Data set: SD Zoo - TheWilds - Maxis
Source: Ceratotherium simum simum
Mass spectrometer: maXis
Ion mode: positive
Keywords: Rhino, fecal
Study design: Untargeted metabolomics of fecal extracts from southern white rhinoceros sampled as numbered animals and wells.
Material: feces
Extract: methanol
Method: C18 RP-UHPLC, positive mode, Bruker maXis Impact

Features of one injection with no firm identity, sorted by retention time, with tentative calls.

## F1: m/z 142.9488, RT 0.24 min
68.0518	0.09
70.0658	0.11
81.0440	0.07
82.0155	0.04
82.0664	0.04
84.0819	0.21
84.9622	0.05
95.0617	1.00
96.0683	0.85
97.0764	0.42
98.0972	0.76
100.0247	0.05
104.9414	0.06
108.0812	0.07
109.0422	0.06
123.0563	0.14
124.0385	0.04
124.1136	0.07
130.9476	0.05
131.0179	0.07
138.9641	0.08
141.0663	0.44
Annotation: Unknown.

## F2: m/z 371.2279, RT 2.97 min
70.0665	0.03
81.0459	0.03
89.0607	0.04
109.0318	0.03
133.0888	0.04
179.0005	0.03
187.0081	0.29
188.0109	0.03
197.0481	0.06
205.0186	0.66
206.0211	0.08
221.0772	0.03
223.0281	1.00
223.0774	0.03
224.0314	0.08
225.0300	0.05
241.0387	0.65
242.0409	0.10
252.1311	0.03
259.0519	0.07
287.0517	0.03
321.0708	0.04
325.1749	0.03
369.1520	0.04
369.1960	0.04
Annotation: Composition C16H35O9+; not identified further. A better scan would help confirm this. Much of the strong signal is not assigned to this ion.

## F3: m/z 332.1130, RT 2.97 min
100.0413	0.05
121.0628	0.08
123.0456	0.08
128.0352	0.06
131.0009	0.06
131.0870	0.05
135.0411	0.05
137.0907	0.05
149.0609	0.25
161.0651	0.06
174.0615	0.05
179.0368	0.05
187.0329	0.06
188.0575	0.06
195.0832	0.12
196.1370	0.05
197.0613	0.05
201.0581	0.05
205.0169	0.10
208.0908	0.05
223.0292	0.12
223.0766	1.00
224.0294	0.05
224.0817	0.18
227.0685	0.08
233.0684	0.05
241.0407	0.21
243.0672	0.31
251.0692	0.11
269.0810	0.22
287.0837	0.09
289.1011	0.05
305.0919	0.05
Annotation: Tentative composition C17H18NO6+. Estimated probability 0.55.
